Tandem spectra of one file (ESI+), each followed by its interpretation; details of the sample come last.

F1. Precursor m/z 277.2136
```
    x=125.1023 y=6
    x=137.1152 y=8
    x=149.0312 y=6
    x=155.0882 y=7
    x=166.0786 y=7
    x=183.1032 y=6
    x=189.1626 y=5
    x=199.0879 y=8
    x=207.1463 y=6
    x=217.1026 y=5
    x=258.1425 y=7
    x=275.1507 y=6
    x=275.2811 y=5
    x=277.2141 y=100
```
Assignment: Ion formula C16H30NaO2+; adduct and structure open. Another ion of the same compound would help confirm this. It comes off at 443 s.

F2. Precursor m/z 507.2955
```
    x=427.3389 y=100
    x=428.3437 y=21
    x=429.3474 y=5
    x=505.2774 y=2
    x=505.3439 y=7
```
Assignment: [M+Na]+ of C23H48O8S; a weak lead is CCCCCCCCCCCCCCCOCCOCCOCCOCCOS(=O)(=O)O or something close to it. Class: Organic sulfuric acids and derivatives. Confidence 0.66. It comes off at 445 s.
Candidates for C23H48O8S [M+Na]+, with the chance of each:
0.66 CCCCCCCCCCCCCCCOCCOCCOCCOCCOS(=O)(=O)O
0.34 something else
Peak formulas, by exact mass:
427.3389 C23H48NaO5+ (SO3 lost)

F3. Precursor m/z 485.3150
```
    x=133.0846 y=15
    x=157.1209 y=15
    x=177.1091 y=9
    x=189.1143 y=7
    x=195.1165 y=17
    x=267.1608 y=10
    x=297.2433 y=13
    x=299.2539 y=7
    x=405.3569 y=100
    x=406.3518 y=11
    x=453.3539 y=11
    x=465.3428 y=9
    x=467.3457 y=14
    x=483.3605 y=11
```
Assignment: [M+H]+ of C23H48O8S; a weak lead is CCCCCCCCCCCCCCCOCCOCCOCCOCCOS(=O)(=O)O or something close to it. Class: Organic sulfuric acids and derivatives. Another ion of the same compound would help confirm this. Confidence 0.63. It comes off at 445 s.
Peak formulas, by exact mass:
133.0846 C6H13O3+
157.1209 C9H17O2+
195.1165 C15H15+
267.1608 C12H27O4S+
405.3569 C23H49O5+ (SO3 lost)

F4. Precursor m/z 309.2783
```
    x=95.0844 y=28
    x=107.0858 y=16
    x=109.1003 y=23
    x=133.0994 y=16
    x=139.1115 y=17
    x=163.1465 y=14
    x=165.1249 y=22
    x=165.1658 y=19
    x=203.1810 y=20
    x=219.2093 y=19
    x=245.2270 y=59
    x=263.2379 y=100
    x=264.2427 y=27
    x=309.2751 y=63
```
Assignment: Tentatively the lipid FA 18:2 ethyl ester (C20H36O2, [M+H]+). Confidence 0.56. It comes off at 454 s.
Peak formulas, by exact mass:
95.0844 C7H11+
107.0858 C8H11+
109.1003 C8H13+
139.1115 C9H15O+
163.1465 C12H19+
219.2093 C16H27+ (C4H10O2 lost)
245.2270 C18H29+ (C2H8O2 lost)
263.2379 C18H31O+ (C2H6O lost)
309.2751 precursor

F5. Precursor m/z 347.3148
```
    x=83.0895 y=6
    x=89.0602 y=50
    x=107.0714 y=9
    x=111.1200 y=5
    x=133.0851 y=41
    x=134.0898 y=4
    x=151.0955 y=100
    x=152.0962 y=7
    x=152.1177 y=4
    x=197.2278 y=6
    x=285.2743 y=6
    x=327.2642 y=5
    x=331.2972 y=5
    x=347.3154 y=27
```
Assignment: [M+H]+ of C20H42O4; a weak lead is 2-[2-(2-tetradecoxyethoxy)ethoxy]ethanol, CCCCCCCCCCCCCCOCCOCCOCCO or something close to it. Class: Organooxygen compounds. Confidence 0.70. It comes off at 458 s.
Candidates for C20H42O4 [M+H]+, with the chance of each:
0.70 2-[2-(2-tetradecoxyethoxy)ethoxy]ethanol, CCCCCCCCCCCCCCOCCOCCOCCO
0.30 something else
Peak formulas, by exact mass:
151.0955 C6H15O4+
347.3154 precursor

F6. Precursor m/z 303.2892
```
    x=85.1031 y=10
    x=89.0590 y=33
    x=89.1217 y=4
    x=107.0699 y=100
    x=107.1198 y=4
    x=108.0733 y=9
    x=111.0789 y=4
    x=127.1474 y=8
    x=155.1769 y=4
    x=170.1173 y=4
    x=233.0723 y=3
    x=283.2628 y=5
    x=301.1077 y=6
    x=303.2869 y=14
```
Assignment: C18H39O3+; most likely C18H38O3 as [M+H]+. No structure assigned. This scan alone may not settle the call. Confidence 0.87. It comes off at 459 s.
Candidates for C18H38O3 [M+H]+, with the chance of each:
0.41 2-(2-tetradecoxyethoxy)ethanol, CCCCCCCCCCCCCCOCCOCCO
0.59 something else
Peak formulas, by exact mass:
107.0699 C4H11O3+
127.1474 C9H19+
303.2869 precursor

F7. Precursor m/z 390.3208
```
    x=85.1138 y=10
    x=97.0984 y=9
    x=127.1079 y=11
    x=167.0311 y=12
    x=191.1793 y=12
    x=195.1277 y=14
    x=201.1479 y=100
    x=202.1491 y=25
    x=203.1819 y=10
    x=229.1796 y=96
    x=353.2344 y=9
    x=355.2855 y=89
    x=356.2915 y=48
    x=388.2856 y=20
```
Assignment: Tentative composition C21H44NO5+. It comes off at 471 s.
Peak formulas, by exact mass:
191.1793 C14H23+
201.1479 C11H21O3+
229.1796 C13H25O3+
355.2855 C21H39O4+ (H2O + NH3 lost)

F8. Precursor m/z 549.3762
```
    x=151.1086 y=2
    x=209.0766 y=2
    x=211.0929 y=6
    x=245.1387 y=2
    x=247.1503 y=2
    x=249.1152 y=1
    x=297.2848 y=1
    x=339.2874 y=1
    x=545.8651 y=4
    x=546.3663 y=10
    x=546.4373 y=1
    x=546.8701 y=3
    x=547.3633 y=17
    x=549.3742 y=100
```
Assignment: Tentative composition C30H54NaO7+. It comes off at 489 s.

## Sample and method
Species named by the depositors: Homo sapiens
MS platform: maXis
Preparation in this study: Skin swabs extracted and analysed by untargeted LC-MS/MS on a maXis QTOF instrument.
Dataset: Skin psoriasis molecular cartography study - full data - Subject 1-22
